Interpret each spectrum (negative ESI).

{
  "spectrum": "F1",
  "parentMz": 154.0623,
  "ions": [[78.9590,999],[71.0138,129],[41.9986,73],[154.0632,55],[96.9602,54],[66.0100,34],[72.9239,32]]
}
Composition C6H8N3O2-; not identified further. Much of the strong signal is not assigned to this ion. Eluted at 313 s. Energy setting: 30.

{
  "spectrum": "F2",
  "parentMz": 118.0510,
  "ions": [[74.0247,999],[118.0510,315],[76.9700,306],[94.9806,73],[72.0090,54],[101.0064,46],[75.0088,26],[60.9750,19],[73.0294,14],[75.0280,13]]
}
By mass alone: 74.0247 C2H4NO2-, 72.0090 C2H2NO2-. No confident formula. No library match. Eluted at 313 s. Energy setting: 30.

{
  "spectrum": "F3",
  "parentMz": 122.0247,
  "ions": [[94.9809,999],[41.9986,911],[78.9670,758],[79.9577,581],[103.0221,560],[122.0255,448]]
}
C6H4NO2-; most likely C6H5NO2 as [M-H]-. No structure assigned. Eluted at 313 s. Energy setting: 30.

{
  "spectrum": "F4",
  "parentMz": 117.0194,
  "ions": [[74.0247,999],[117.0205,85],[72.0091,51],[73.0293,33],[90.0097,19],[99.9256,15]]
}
Composition C4H5O4-; not identified further. Much of the strong signal is not assigned to this ion. The spectrum may be mixed. Eluted at 313 s. Energy setting: 30.

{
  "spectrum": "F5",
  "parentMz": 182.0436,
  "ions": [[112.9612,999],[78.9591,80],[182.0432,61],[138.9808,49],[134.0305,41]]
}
Tentative composition C6H9NNaO4-. This ion alone may not settle the call. Much of the strong signal is not assigned to this ion. The spectrum may be mixed. Eluted at 313 s. Energy setting: 30.

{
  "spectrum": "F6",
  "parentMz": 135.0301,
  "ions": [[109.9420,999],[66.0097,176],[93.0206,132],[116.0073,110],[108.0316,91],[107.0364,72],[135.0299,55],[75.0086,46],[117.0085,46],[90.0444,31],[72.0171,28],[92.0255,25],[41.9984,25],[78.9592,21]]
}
C4H7O5-; most likely C4H8O5 as [M-H]-. No structure assigned. Eluted at 315 s. Energy setting: 30.

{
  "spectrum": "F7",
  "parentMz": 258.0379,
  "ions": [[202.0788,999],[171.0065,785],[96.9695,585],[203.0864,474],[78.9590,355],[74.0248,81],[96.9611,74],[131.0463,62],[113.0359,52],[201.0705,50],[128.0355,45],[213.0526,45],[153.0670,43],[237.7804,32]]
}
By mass alone: 113.0359 C4H5N2O2-, 74.0248 C2H4NO2-. No confident formula. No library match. The spectrum may be mixed. Eluted at 315 s. Energy setting: 30.

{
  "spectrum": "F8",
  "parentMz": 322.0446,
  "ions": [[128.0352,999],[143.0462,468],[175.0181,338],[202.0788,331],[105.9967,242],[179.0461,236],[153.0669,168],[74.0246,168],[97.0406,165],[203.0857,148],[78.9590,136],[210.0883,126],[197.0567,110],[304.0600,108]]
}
By mass alone: 153.0669 C7H9N2O2-, 143.0462 C5H7N2O3-, 128.0352 C5H6NO3-, 97.0406 C4H5N2O-, 74.0246 C2H4NO2-. No confident formula. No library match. The spectrum may be mixed. Eluted at 316 s. Energy setting: 30.

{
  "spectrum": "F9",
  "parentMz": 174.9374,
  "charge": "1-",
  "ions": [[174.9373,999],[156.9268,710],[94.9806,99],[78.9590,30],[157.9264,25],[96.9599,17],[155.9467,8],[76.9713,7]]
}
Reads as inorganic or metal-containing ion. Eluted at 317 s. Energy setting: 30.

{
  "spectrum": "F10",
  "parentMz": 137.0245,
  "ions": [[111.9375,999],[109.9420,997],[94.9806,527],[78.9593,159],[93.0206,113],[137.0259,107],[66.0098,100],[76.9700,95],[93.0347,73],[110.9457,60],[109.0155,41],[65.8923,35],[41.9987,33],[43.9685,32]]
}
C7H5O3-; most likely C7H6O3 as [M-H]-. No structure assigned. Much of the strong signal is not assigned to this ion. Eluted at 317 s. Energy setting: 30.

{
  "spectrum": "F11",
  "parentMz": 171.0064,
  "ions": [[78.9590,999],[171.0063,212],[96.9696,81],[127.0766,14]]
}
Tentative composition C3H8O6P-. May be an in-source fragment. Eluted at 317 s. Energy setting: 30.
Peak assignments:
m/z 78.9590 O3P- loss of C3H8O3
m/z 96.9696 H2O4P- loss of C3H6O2
m/z 171.0063 C3H8O6P- (precursor)

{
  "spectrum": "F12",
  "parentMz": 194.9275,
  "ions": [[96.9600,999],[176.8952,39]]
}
Reads as inorganic or metal-containing ion. Eluted at 317 s. Energy setting: 30.

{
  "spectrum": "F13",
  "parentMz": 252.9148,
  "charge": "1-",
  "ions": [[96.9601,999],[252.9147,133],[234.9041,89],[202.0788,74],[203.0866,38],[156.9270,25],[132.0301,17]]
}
Reads as inorganic or metal-containing ion. Eluted at 318 s. Energy setting: 30.

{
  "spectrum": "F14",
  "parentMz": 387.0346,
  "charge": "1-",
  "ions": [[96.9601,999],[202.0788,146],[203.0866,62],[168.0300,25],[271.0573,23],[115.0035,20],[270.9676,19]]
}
Ranked ion formulas (unconfirmed): C19H12FO6S- (score 0.22, explains 80%). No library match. Eluted at 318 s. Energy setting: 30.

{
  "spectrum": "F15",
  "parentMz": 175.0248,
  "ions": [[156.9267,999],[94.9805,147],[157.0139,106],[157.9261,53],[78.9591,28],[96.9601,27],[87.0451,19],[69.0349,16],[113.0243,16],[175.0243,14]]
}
Composition C6H7O6-; not identified further. The spectrum may be mixed. Eluted at 320 s. Energy setting: 30.

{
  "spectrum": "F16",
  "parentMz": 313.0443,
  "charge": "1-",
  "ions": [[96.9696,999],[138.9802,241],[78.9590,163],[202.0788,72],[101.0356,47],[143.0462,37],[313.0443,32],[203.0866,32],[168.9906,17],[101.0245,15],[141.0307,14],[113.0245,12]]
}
Tentatively Phosphoribosyl-N-formylglycineamide, O=CNCC(=O)NC1OC(COP(=O)(O)O)C(O)C1O (C8H15N2O9P, [M-H]-). Eluted at 320 s. Energy setting: 30.
Peak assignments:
m/z 78.9590 O3P-
m/z 96.9696 H2O4P-
m/z 101.0356 C3H5N2O2-
m/z 138.9802 C2H4O5P- loss of C6H10N2O4
m/z 313.0443 C8H14N2O9P- (precursor)
Ranked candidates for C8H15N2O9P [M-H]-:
Phosphoribosyl-N-formylglycineamide, O=CNCC(=O)NC1OC(COP(=O)(O)O)C(O)C1O: 66%
O=CNCC(=O)NC1OCC(O)C(O)C1OP(=O)(O)O: 3%
none of these: 31%

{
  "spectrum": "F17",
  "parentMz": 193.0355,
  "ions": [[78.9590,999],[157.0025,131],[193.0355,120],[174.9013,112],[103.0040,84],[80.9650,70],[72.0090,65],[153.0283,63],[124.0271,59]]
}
Reads as inorganic or metal-containing ion. Eluted at 322 s. Energy setting: 30.

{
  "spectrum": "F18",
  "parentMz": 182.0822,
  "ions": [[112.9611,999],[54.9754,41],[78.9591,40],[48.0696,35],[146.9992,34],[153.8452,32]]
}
Composition C9H12NO3-; not identified further. This ion alone may not settle the call. Much of the strong signal is not assigned to this ion. Eluted at 322 s. Energy setting: 30.

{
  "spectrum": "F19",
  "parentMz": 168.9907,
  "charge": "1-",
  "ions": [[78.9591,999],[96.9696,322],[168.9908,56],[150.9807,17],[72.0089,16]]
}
Likely Glyceraldehyde 3-phosphate, O=CC(O)COP(=O)(O)O (C3H7O6P, [M-H]-). Eluted at 323 s. Energy setting: 30.
Peak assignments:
m/z 78.9591 O3P- metaphosphate
m/z 96.9696 H2O4P- dihydrogen phosphate
m/z 168.9908 C3H6O6P- (precursor)
Ranked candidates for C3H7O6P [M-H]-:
Glyceraldehyde 3-phosphate, O=CC(O)COP(=O)(O)O: 74%
none of these: 26%

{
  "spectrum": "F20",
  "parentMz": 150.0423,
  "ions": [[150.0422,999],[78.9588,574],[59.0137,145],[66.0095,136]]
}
Tentative composition C5H4N5O-. Eluted at 323 s. Energy setting: 30.

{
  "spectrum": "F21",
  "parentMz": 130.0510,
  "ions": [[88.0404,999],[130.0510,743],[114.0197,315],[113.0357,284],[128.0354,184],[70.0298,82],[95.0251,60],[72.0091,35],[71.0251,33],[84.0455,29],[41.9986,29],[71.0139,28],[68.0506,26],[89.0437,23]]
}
Composition C5H8NO3-; not identified further. Class: Carboxylic acids and derivatives. This scan alone may not settle the call. Eluted at 323 s. Energy setting: 30.
Peak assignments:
m/z 70.0298 C3H4NO- loss of C2H4O2
m/z 88.0404 C3H6NO2- loss of C2H2O
m/z 114.0197 C4H4NO3- loss of CH4
m/z 130.0510 C5H8NO3- (precursor)

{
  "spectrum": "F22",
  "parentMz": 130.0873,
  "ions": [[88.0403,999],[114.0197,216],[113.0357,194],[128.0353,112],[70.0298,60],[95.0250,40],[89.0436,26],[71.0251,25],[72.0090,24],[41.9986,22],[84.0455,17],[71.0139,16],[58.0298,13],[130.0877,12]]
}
Composition C6H12NO2-; not identified further. Class: Carboxylic acids and derivatives. This scan alone may not settle the call. The spectrum may be mixed. Eluted at 324 s. Energy setting: 30.
Peak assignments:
m/z 70.0298 C3H4NO- loss of C3H8O
m/z 88.0403 C3H6NO2- loss of C3H6
m/z 130.0877 C6H12NO2- (precursor)

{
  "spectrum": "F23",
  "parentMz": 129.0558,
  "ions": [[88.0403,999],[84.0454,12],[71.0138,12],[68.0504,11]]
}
Tentative composition C6H9O3-. Much of the strong signal is not assigned to this ion. Eluted at 324 s. Energy setting: 30.

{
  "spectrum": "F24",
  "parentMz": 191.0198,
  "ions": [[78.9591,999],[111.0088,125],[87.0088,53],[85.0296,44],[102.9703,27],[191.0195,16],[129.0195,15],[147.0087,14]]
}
Composition C6H7O7-; not identified further. Much of the strong signal is not assigned to this ion. Eluted at 327 s. Energy setting: 30.

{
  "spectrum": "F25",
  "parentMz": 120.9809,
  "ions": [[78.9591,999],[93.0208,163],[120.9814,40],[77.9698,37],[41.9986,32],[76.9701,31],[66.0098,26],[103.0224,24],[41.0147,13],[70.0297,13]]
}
CH2N2O3P-; most likely CH3N2O3P as [M-H]-. No structure assigned. Eluted at 327 s. Energy setting: 30.
Peak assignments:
m/z 78.9591 O3P- loss of CH2N2
m/z 120.9814 CH2N2O3P- (precursor)
Ranked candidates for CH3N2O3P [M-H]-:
(cyanoamino)phosphonic acid, N#CNP(=O)(O)O: 46%
diazomethylphosphonic acid, [N-]=[N+]=CP(=O)(O)O: 6%
none of these: 48%

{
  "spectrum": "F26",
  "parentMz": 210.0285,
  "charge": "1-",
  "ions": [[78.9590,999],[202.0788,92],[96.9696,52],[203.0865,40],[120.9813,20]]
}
Likely Phosphocreatine, CN(CC(=O)O)C(=N)NP(=O)(O)O (C4H10N3O5P, [M-H]-). Class: Carboxylic acids and derivatives. Eluted at 327 s. Energy setting: 30.
Peak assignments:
m/z 78.9590 O3P- metaphosphate
m/z 96.9696 H2O4P- dihydrogen phosphate
Ranked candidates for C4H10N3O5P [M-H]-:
Phosphocreatine, CN(CC(=O)O)C(=N)NP(=O)(O)O: 74%
none of these: 26%

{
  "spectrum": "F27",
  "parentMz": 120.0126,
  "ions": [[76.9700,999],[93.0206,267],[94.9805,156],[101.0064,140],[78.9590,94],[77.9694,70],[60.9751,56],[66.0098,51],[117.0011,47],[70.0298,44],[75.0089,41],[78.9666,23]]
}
No confident formula. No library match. The spectrum may be mixed. Eluted at 329 s. Energy setting: 30.

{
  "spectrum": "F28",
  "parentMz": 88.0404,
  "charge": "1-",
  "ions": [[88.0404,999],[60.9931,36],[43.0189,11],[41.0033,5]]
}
Composition C3H6NO2-; not identified further. May be an in-source fragment. Eluted at 329 s. Energy setting: 30.

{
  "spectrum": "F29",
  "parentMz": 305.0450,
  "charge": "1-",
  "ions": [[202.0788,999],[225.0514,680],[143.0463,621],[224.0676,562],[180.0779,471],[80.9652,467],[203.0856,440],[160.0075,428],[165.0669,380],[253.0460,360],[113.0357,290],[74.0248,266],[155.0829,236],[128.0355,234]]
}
By mass alone: 155.0829 C7H11N2O2-, 143.0463 C5H7N2O3-, 128.0355 C5H6NO3-, 113.0357 C4H5N2O2-, 74.0248 C2H4NO2-. No confident formula. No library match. Eluted at 329 s. Energy setting: 30.

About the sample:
Acquired on: Thermo Orbitrap Exploris 120
Run type: pooled QC
This injection: material: Tumor cells; chromatography: HILIC; ACQUITY UPLC BEH Amide (150 x 2.1 mm, 1.7 μm)
Title: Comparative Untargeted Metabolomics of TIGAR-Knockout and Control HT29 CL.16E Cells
